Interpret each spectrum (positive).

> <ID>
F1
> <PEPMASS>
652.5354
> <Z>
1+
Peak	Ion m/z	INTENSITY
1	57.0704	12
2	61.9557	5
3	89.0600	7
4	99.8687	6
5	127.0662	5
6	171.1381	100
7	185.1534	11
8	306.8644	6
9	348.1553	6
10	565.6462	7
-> Best ion formula, uncertain: C35H74NO9+. (p = 0.55). Retention time: 440 s.
Fragment ions: 57.0704 C4H9+; 171.1381 C10H19O2+; 185.1534 C11H21O2+

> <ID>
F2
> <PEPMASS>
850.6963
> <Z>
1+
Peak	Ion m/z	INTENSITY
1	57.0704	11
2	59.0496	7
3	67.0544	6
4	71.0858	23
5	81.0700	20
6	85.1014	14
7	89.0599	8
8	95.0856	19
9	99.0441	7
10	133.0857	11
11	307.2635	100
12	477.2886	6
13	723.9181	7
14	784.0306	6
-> Small ions: 133.0857 C6H13O3+, 99.0441 C5H7O2+, 95.0856 C7H11+, 89.0599 C4H9O2+, 85.1014 C6H13+, 81.0700 C6H9+, 71.0858 C5H11+, 67.0544 C5H7+, 59.0496 C3H7O+, 57.0704 C4H9+. Retention time: 459 s.

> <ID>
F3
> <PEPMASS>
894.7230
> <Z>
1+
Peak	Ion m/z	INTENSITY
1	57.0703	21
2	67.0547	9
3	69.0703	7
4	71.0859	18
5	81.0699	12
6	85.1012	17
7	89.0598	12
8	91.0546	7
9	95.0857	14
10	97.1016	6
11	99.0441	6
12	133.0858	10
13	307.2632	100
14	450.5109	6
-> Small ions: 133.0858 C6H13O3+, 99.0441 C5H7O2+, 97.1016 C7H13+, 95.0857 C7H11+, 91.0546 C7H7+, 89.0598 C4H9O2+, 85.1012 C6H13+, 81.0699 C6H9+, 71.0859 C5H11+, 69.0703 C5H9+, 67.0547 C5H7+, 57.0703 C4H9+. Retention time: 460 s.

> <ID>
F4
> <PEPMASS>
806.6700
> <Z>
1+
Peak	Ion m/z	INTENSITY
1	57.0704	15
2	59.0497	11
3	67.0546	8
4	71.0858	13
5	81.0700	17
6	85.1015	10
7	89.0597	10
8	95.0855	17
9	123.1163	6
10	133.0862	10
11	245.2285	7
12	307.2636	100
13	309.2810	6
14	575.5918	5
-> Small ions: 133.0862 C6H13O3+, 95.0855 C7H11+, 89.0597 C4H9O2+, 85.1015 C6H13+, 81.0700 C6H9+, 71.0858 C5H11+, 67.0546 C5H7+, 57.0704 C4H9+. Retention time: 463 s.

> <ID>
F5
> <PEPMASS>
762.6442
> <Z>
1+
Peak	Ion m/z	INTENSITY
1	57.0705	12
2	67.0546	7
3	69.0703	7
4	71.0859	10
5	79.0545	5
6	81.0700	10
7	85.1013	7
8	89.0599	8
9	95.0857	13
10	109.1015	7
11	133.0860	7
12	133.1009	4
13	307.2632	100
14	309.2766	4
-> Small ions: 133.0860 C6H13O3+, 109.1015 C8H13+, 95.0857 C7H11+, 89.0599 C4H9O2+, 85.1013 C6H13+, 81.0700 C6H9+, 71.0859 C5H11+, 69.0703 C5H9+, 67.0546 C5H7+. Retention time: 464 s.

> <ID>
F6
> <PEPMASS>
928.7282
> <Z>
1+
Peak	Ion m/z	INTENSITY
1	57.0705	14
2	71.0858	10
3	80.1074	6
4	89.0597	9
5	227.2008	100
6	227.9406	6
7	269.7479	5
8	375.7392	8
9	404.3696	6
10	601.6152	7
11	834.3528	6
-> Likely CCCCCCCCCCCCCOCCOCCOCCOCCOCCOCCOCCOCCOCCOCCOCCOCCOC(=O)CCCCCCCCCCC or a close isomer (C49H98O14, [M+NH4]+). (p = 0.73). Retention time: 464 s.
Fragment ions: 57.0705 C4H9+; 71.0858 C5H11+; 227.2008 C14H27O2+
Candidates for C49H98O14 [M+NH4]+, with the chance of each: CCCCCCCCCCCCCOCCOCCOCCOCCOCCOCCOCCOCCOCCOCCOCCOCCOC(=O)CCCCCCCCCCC: 0.73; something else: 0.27

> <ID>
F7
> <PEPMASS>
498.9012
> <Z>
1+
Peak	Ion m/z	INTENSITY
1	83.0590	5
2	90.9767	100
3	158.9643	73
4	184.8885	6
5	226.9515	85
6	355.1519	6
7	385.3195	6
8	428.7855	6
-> Reads as salt cluster ion (C7H3O10F6Na6+). (p = 0.96). Retention time: 614 s.

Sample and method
Organism: Homo sapiens
Acquired on: Q Exactive
Study design: Swab samples from skin, nasal cavity, saliva and stool of a single patient with a Staphylococcus aureus device infection were profiled by untargeted metabolomics during bacteriophage therapy added to antibiotics. The design follows the patient over time to see whether metabolite profiles change during therapy.
Preparation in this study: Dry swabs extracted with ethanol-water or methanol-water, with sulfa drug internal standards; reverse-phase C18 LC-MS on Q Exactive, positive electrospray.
Treatment: bacteriophage therapy with antibiotics
Time: day 1
Material: skin swab
Extract: ethanol-water (1:1)
Method: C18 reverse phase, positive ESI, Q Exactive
Clinical group: Staphylococcus aureus device infection
Data set: Bacteriophage
